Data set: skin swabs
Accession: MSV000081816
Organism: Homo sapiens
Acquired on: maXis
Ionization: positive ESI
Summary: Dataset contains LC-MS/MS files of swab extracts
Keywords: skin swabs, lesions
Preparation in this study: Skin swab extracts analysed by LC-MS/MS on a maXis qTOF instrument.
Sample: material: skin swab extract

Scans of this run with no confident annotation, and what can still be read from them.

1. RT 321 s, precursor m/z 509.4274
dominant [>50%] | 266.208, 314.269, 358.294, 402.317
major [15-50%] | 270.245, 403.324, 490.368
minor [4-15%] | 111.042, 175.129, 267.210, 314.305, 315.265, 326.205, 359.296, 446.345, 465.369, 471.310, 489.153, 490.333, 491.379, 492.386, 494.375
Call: Best ion formula, uncertain: C28H58N2NaO4+. This ion alone may not settle the call. Confidence 0.88.
Fragment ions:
465.369: C25H50N2NaO4+ (loss of C3H8)
358.294: C20H40NO4+
315.265: C17H35N2O3+
314.305: C19H40NO2+
314.269: C18H36NO3+
270.245: C16H32NO2+
266.208: C14H29NNaO2+

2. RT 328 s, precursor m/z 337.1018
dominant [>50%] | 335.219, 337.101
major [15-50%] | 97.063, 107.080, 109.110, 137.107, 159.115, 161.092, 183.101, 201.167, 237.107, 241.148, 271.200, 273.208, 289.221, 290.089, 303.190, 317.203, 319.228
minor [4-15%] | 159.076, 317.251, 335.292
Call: Ion formula C18H18NaO5+; adduct and structure open. This ion alone may not settle the call. Much of the strong signal is not assigned to this ion.

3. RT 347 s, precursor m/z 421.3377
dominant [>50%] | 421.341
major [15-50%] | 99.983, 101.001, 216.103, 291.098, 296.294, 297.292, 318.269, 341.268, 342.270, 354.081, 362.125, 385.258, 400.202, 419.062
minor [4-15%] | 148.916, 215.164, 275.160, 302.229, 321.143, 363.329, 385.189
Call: Ion formula C23H46N2NaO3+; adduct and structure open. This ion alone may not settle the call.

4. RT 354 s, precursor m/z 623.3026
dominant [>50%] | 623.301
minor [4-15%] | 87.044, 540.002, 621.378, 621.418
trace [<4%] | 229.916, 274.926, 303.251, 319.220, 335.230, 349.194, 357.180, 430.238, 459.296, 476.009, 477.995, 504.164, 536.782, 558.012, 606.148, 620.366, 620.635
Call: By mass alone: 87.044 C4H7O2+.

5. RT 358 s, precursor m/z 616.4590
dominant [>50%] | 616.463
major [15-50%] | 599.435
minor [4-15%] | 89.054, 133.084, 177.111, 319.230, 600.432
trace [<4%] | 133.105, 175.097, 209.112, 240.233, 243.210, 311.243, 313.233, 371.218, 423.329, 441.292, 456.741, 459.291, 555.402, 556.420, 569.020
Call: Best ion formula, uncertain: C30H66NO11+. The call may need more than this one scan. Confidence 0.63.
Fragment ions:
616.463: C30H66NO11+ precursor
600.432: C29H62NO11+ (loss of CH4)
599.435: C30H63O11+ (loss of NH3)
423.329: C22H47O7+
243.210: C18H27+
240.233: C15H30NO+
177.111: C8H17O4+
175.097: C8H15O4+
133.084: C6H13O3+

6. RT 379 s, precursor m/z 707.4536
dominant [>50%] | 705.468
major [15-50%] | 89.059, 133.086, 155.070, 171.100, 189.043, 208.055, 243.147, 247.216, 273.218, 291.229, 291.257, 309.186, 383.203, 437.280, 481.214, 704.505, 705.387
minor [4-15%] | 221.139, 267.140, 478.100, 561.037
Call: Ion formula C34H68NaO13+; adduct and structure open. This ion alone may not settle the call.

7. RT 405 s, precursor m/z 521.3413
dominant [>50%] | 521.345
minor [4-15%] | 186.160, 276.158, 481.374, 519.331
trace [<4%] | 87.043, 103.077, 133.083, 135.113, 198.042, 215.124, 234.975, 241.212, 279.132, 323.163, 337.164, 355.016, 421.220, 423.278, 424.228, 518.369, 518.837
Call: By mass alone: 103.077 C5H11O2+, 87.043 C4H7O2+.

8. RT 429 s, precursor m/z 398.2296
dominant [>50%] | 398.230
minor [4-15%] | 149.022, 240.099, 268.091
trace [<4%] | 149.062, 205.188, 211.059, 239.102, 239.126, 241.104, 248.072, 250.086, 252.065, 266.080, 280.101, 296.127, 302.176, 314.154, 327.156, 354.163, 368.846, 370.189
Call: [M+H]+ of C24H31NO4; best candidate, uncertain: Diethylamino hydroxybenzoyl hexyl benzoate, CCCCCCOC(=O)c1ccccc1C(=O)c1ccc(N(CC)CC)cc1O.

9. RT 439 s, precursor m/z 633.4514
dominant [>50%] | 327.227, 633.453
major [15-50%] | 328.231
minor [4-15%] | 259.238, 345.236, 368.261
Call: Tentatively CCCCCCCCCCCCCCOCCOCCOCCOCCOCCOCCOCCOCCOCCO or a related isomer (C32H66O10, [M+Na]+). This ion alone may not settle the call. Confidence 0.63.

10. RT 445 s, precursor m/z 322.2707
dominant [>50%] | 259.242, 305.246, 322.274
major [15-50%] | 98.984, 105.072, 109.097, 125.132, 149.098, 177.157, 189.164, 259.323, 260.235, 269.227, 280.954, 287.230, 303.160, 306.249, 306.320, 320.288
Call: Ion formula C20H36NO2+; adduct and structure open. This scan alone may not settle the call.

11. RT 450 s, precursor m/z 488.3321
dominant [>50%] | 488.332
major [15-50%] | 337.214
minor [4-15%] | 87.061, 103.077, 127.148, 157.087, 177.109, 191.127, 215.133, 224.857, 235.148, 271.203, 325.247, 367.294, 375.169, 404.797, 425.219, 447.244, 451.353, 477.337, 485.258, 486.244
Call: By mass alone: 127.148 C9H19+, 103.077 C5H11O2+.

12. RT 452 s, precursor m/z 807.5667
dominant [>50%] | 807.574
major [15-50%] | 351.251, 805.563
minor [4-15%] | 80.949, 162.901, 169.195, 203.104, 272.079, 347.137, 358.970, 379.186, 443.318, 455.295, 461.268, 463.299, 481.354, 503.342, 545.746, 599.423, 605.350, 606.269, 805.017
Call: By mass alone: 169.195 C12H25+.

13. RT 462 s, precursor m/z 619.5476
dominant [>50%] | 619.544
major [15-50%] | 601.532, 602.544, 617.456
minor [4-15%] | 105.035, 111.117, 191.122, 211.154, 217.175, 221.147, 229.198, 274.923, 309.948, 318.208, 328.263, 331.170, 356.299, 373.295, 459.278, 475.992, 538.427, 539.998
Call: Precursor loses H2O to 601.532. By mass alone: 111.117 C8H15+.

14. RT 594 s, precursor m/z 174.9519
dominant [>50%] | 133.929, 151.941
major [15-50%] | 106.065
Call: Reads as inorganic or metal-containing ion. This scan alone may not settle the call. Confidence 0.77.
